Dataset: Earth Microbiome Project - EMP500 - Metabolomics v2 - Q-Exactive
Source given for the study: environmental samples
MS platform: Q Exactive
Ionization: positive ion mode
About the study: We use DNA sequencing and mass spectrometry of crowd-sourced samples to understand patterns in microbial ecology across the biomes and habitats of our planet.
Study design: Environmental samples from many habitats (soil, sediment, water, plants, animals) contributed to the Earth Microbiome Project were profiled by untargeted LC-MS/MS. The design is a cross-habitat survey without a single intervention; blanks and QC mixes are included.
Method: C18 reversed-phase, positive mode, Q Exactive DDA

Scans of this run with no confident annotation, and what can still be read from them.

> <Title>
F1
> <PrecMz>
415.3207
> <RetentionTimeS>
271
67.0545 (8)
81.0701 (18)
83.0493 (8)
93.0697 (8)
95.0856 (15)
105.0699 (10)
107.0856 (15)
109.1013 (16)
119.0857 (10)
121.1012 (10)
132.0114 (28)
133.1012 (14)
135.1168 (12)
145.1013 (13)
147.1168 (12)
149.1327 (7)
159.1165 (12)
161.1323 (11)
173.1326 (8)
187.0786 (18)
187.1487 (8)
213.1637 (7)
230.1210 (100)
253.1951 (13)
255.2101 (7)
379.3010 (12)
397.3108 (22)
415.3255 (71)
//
Mass differences fit H2O to 397.3108. Fragments with one fitting formula: 173.1326 C13H17+, 161.1323 C12H17+, 159.1165 C12H15+, 149.1327 C11H17+, 147.1168 C11H15+, 145.1013 C11H13+, 133.1012 C10H13+, 119.0857 C9H11+, 109.1013 C8H13+, 107.0856 C8H11+, 105.0699 C8H9+, 95.0856 C7H11+, 93.0697 C7H9+, 83.0493 C5H7O+, 81.0701 C6H9+, 67.0545 C5H7+. No formula scored well. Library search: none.

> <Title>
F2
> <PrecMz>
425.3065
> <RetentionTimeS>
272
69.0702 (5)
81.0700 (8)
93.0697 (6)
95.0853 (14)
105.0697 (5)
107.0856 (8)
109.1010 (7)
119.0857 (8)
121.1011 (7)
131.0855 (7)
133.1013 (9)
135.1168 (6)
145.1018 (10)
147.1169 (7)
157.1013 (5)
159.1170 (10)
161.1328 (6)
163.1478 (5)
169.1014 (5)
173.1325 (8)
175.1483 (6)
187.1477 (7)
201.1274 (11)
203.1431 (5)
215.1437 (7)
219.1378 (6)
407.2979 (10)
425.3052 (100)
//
Tentative composition C28H41O3+. A better scan would help confirm this. Estimated probability 0.51.
Peak assignments: 425.3052 C28H41O3+ (precursor); 219.1378 C14H19O2+; 215.1437 C15H19O+; 203.1431 C14H19O+; 201.1274 C14H17O+; 187.1477 C14H19+; 175.1483 C13H19+; 173.1325 C13H17+; 169.1014 C13H13+; 163.1478 C12H19+; 161.1328 C12H17+; 159.1170 C12H15+; 157.1013 C12H13+; 147.1169 C11H15+; 145.1018 C11H13+; 133.1013 C10H13+; 131.0855 C10H11+; 119.0857 C9H11+; 109.1010 C8H13+; 107.0856 C8H11+; 105.0697 C8H9+; 95.0853 C7H11+; 93.0697 C7H9+; 81.0700 C6H9+; 69.0702 C5H9+

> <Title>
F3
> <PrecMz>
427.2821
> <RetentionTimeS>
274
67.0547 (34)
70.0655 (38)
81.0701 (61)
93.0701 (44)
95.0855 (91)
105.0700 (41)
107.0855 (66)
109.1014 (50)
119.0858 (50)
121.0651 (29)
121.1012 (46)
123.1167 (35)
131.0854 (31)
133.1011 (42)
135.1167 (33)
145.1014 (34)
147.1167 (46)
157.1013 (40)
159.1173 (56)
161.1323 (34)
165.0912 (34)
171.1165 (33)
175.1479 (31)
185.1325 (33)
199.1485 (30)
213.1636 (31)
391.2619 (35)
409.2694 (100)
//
Mass differences fit 2 H2O to 391.2619. Fragments with one fitting formula: 171.1165 C13H15+, 165.0912 C10H13O2+, 161.1323 C12H17+, 157.1013 C12H13+, 147.1167 C11H15+, 145.1014 C11H13+, 133.1011 C10H13+, 131.0854 C10H11+, 123.1167 C9H15+, 121.0651 C8H9O+, 119.0858 C9H11+, 109.1014 C8H13+, 107.0855 C8H11+, 105.0700 C8H9+, 95.0855 C7H11+, 93.0701 C7H9+, 81.0701 C6H9+, 70.0655 C4H8N+. Often a marker: 70.0655 (proline immonium); isomers are possible. No formula scored well. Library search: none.

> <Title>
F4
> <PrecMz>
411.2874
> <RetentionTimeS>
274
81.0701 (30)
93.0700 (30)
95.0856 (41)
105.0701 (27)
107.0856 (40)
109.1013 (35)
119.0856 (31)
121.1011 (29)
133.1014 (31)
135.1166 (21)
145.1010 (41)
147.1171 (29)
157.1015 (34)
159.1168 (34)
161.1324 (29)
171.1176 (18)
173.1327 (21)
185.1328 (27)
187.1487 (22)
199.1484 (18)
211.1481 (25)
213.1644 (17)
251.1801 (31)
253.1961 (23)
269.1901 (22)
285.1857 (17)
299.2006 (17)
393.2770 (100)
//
Mass differences fit H2O to 393.2770. Fragments with one fitting formula: 173.1327 C13H17+, 161.1324 C12H17+, 159.1168 C12H15+, 157.1015 C12H13+, 147.1171 C11H15+, 145.1010 C11H13+, 133.1014 C10H13+, 119.0856 C9H11+, 109.1013 C8H13+, 107.0856 C8H11+, 105.0701 C8H9+, 95.0856 C7H11+, 93.0700 C7H9+, 81.0701 C6H9+. Candidate ion formulas, none certain: C25H40NaO3+, score 0.15. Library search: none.

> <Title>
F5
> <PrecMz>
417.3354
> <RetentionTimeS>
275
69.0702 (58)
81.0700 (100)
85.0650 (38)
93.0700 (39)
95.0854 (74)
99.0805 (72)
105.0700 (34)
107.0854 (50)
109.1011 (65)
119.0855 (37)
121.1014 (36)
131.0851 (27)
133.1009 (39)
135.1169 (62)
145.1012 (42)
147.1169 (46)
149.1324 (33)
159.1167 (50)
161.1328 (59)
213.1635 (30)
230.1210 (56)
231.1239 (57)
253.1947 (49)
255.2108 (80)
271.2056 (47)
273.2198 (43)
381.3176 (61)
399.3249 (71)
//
Mass differences fit H2O to 399.3249. Candidate ion formulas, none certain: C27H45O3+, score 0.88. Under C27H45O3+: fragment formulas: 399.3249 C27H43O2+, 271.2056 C19H27O+, 255.2108 C19H27+, 213.1635 C16H21+, 161.1328 C12H17+, 159.1167 C12H15+, 149.1324 C11H17+, 147.1169 C11H15+, 145.1012 C11H13+, 133.1009 C10H13+, 131.0851 C10H11+, 119.0855 C9H11+, 109.1011 C8H13+, 107.0854 C8H11+, 105.0700 C8H9+, 99.0805 C6H11O+, 95.0854 C7H11+, 93.0700 C7H9+, 85.0650 C5H9O+, 81.0700 C6H9+, 69.0702 C5H9+. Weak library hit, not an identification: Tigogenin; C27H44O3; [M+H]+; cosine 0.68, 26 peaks.

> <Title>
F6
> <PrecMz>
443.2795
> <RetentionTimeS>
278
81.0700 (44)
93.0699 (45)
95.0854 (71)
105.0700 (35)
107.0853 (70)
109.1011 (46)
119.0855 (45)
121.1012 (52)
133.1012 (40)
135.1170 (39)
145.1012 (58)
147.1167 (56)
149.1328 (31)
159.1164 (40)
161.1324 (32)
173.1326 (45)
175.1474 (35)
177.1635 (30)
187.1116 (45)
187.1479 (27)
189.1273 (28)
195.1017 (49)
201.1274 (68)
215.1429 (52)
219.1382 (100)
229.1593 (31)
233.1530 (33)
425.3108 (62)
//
Tentative composition C27H39O5+. Estimated probability 0.54.
Peak assignments: 233.1530 C15H21O2+; 229.1593 C16H21O+; 219.1382 C14H19O2+; 215.1429 C15H19O+; 201.1274 C14H17O+; 195.1017 C11H15O3+; 189.1273 C13H17O+; 187.1479 C14H19+; 187.1116 C13H15O+; 177.1635 C13H21+; 175.1474 C13H19+; 173.1326 C13H17+; 161.1324 C12H17+; 159.1164 C12H15+; 149.1328 C11H17+; 147.1167 C11H15+; 145.1012 C11H13+; 133.1012 C10H13+; 119.0855 C9H11+; 109.1011 C8H13+; 107.0853 C8H11+; 105.0700 C8H9+; 95.0854 C7H11+; 93.0699 C7H9+; 81.0700 C6H9+

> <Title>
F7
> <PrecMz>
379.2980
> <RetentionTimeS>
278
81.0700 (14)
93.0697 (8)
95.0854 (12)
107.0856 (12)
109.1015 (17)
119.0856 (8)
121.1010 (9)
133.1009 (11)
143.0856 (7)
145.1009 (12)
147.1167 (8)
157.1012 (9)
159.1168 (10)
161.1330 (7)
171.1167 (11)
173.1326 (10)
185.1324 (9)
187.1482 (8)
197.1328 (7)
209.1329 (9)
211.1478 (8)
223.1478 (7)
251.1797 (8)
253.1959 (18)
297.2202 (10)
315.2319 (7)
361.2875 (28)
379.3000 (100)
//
Mass differences fit H2O to 361.2875. Fragments with one fitting formula: 173.1326 C13H17+, 171.1167 C13H15+, 159.1168 C12H15+, 157.1012 C12H13+, 147.1167 C11H15+, 145.1009 C11H13+, 143.0856 C11H11+, 133.1009 C10H13+, 119.0856 C9H11+, 109.1015 C8H13+, 107.0856 C8H11+, 95.0854 C7H11+, 93.0697 C7H9+, 81.0700 C6H9+. No formula scored well. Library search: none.

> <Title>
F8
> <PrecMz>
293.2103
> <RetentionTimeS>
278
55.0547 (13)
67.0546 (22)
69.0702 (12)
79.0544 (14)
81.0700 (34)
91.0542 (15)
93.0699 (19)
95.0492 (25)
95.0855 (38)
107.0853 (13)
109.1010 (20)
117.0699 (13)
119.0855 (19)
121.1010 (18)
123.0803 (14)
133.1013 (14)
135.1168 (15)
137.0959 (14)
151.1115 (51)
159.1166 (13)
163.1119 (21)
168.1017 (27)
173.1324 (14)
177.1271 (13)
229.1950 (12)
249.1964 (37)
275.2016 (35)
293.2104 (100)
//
Tentative composition C18H29O3+. Estimated probability 0.87.
Peak assignments: 293.2104 C18H29O3+ (precursor); 229.1950 C17H25+ loss of CH2O2 + H2O; 177.1271 C12H17O+; 173.1324 C13H17+; 163.1119 C11H15O+; 159.1166 C12H15+; 151.1115 C10H15O+; 137.0959 C9H13O+; 133.1013 C10H13+; 123.0803 C8H11O+; 119.0855 C9H11+; 117.0699 C9H9+; 109.1010 C8H13+; 107.0853 C8H11+; 95.0855 C7H11+; 95.0492 C6H7O+; 93.0699 C7H9+; 91.0542 C7H7+; 81.0700 C6H9+; 79.0544 C6H7+; 69.0702 C5H9+; 67.0546 C5H7+; 55.0547 C4H7+

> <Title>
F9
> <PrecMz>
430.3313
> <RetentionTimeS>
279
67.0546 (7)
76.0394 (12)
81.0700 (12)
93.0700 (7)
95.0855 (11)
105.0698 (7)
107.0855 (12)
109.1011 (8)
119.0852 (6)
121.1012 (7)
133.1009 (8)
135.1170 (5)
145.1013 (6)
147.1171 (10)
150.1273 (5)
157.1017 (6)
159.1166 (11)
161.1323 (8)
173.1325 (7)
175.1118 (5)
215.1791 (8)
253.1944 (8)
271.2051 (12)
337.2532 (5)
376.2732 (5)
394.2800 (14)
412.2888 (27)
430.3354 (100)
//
Fragments with one fitting formula: 173.1325 C13H17+, 161.1323 C12H17+, 159.1166 C12H15+, 150.1273 C10H16N+, 147.1171 C11H15+, 145.1013 C11H13+, 133.1009 C10H13+, 119.0852 C9H11+, 109.1011 C8H13+, 107.0855 C8H11+, 105.0698 C8H9+, 95.0855 C7H11+, 93.0700 C7H9+, 81.0700 C6H9+, 76.0394 C2H6NO2+, 67.0546 C5H7+. No formula scored well. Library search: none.

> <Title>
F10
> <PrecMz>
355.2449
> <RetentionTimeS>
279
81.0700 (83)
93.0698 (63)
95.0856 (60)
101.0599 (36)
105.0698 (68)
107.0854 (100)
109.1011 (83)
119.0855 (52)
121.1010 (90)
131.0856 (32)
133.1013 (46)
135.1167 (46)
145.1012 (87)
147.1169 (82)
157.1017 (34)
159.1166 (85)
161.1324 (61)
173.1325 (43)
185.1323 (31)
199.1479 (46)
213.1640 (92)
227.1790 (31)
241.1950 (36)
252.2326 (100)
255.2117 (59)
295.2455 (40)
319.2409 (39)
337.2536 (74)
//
Fragments with one fitting formula: 173.1325 C13H17+, 161.1324 C12H17+, 159.1166 C12H15+, 147.1169 C11H15+, 145.1012 C11H13+, 133.1013 C10H13+, 131.0856 C10H11+, 119.0855 C9H11+, 109.1011 C8H13+, 107.0854 C8H11+, 105.0698 C8H9+, 101.0599 C5H9O2+, 95.0856 C7H11+, 93.0698 C7H9+, 81.0700 C6H9+. No formula scored well. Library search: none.

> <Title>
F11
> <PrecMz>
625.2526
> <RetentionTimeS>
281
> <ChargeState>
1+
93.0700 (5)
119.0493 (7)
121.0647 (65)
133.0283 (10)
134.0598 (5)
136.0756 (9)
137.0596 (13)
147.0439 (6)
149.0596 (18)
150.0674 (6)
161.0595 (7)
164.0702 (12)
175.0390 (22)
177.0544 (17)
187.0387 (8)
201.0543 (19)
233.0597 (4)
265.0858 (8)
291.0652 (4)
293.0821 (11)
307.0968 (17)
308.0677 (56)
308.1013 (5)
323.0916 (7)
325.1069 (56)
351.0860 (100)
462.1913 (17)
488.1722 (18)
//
Likely Grossamide or its isomer, COc1cc(C2Oc3c(OC)cc(C=CC(=O)NCCc4ccc(O)cc4)cc3C2C(=O)NCCc2ccc(O)cc2)ccc1O or a close isomer (C36H36N2O8, [M+H]+). Class: 2-arylbenzofuran flavonoids. Estimated probability 0.84.
Peak assignments: 488.1722 C31H24N2O4+•; 462.1913 C27H28NO6+; 351.0860 C20H15O6+; 325.1069 C19H17O5+; 323.0916 C19H15O5+; 308.0677 C18H12O5+•; 307.0968 C19H15O4+; 291.0652 C18H11O4+; 265.0858 C17H13O3+; 233.0597 C16H9O2+; 201.0543 C12H9O3+; 187.0387 C11H7O3+; 177.0544 C10H9O3+; 175.0390 C10H7O3+; 164.0702 C9H10NO2+; 161.0595 C10H9O2+; 149.0596 C9H9O2+; 147.0439 C9H7O2+; 137.0596 C8H9O2+; 136.0756 C8H10NO+; 134.0598 C8H8NO+; 133.0283 C8H5O2+; 121.0647 C8H9O+; 119.0493 C8H7O+; 93.0700 C7H9+
Structure candidates for C36H36N2O8 [M+H]+, most likely first: Grossamide or its isomer, COc1cc(C2Oc3c(OC)cc(C=CC(=O)NCCc4ccc(O)cc4)cc3C2C(=O)NCCc2ccc(O)cc2)ccc1O: 0.36; COc1cc(C=C(C(=O)NCCc2ccc(O)cc2)C(=Cc2ccc(O)c(OC)c2)C(=O)NCCc2ccc(O)cc2)ccc1O: 0.05; COc1cc(O)cc(C2Oc3c(OC)cc(C=CC(=O)NCCc4ccc(O)cc4)cc3C2C(=O)NCCc2ccc(O)cc2)c1: 0.03; other: 0.56

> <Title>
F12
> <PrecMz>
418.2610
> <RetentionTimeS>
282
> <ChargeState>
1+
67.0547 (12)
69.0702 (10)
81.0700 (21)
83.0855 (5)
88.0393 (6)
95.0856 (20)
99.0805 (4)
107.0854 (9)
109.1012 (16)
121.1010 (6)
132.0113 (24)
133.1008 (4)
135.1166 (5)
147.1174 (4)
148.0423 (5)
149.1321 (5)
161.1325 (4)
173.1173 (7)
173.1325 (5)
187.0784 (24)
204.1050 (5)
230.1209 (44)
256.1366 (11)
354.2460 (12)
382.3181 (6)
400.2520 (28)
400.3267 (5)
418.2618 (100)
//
Tentative composition C21H40NO5S+. Estimated probability 0.54.
Peak assignments: 418.2618 C21H40NO5S+ (precursor); 400.2520 C21H38NO4S+ loss of H2O; 354.2460 C20H36NO2S+ loss of CH2O2 + H2O; 256.1366 C13H22NO2S+; 230.1209 C11H20NO2S+; 204.1050 C9H18NO2S+; 187.0784 C9H15O2S+; 173.1325 C13H17+; 173.1173 C9H17O3+; 161.1325 C12H17+; 149.1321 C11H17+; 148.0423 C5H10NO2S+; 147.1174 C11H15+; 133.1008 C10H13+; 132.0113 C4H6NO2S+; 109.1012 C8H13+; 107.0854 C8H11+; 99.0805 C6H11O+; 95.0856 C7H11+; 88.0393 C3H6NO2+; 83.0855 C6H11+; 81.0700 C6H9+; 69.0702 C5H9+; 67.0547 C5H7+

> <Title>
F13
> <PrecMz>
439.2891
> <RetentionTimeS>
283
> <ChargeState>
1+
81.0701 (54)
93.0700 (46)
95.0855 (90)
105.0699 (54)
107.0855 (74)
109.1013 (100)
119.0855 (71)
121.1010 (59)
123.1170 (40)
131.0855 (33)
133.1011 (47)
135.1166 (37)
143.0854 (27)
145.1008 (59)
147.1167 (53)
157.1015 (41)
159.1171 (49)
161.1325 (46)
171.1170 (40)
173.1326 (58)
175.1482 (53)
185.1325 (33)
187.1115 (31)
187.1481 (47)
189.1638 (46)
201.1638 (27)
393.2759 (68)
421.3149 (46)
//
Fragments with one fitting formula: 173.1326 C13H17+, 171.1170 C13H15+, 161.1325 C12H17+, 159.1171 C12H15+, 157.1015 C12H13+, 147.1167 C11H15+, 145.1008 C11H13+, 143.0854 C11H11+, 133.1011 C10H13+, 131.0855 C10H11+, 123.1170 C9H15+, 119.0855 C9H11+, 109.1013 C8H13+, 107.0855 C8H11+, 105.0699 C8H9+, 95.0855 C7H11+, 93.0700 C7H9+, 81.0701 C6H9+. Candidate ion formulas, none certain: C21H43O9+, score 0.18. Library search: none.

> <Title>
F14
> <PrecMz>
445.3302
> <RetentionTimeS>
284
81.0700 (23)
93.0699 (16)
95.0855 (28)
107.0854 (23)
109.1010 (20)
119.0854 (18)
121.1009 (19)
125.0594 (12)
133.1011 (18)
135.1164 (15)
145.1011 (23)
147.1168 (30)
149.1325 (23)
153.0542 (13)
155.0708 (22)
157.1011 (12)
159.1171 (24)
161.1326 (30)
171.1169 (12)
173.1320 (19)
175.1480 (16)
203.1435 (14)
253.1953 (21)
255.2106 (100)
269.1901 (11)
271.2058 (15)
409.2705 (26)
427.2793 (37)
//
Tentative composition C28H45O4+. Estimated probability 0.53.
Peak assignments: 271.2058 C19H27O+; 269.1901 C19H25O+; 255.2106 C19H27+; 253.1953 C19H25+; 203.1435 C14H19O+; 175.1480 C13H19+; 173.1320 C13H17+; 171.1169 C13H15+; 161.1326 C12H17+; 159.1171 C12H15+; 157.1011 C12H13+; 155.0708 C8H11O3+; 153.0542 C8H9O3+; 149.1325 C11H17+; 147.1168 C11H15+; 145.1011 C11H13+; 133.1011 C10H13+; 125.0594 C7H9O2+; 119.0854 C9H11+; 109.1010 C8H13+; 107.0854 C8H11+; 95.0855 C7H11+; 93.0699 C7H9+; 81.0700 C6H9+

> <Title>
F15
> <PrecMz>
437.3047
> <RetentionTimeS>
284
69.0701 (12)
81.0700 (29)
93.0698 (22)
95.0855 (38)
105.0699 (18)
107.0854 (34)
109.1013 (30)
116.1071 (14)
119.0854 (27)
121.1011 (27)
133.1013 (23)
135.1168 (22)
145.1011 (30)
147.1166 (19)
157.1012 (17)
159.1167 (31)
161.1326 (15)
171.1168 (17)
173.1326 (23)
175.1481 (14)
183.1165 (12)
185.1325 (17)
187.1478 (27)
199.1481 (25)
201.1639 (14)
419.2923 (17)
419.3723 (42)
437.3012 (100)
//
Fragments with one fitting formula: 173.1326 C13H17+, 171.1168 C13H15+, 161.1326 C12H17+, 159.1167 C12H15+, 157.1012 C12H13+, 147.1166 C11H15+, 145.1011 C11H13+, 133.1013 C10H13+, 119.0854 C9H11+, 116.1071 C6H14NO+, 109.1013 C8H13+, 107.0854 C8H11+, 105.0699 C8H9+, 95.0855 C7H11+, 93.0698 C7H9+, 81.0700 C6H9+, 69.0701 C5H9+. No formula scored well. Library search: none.
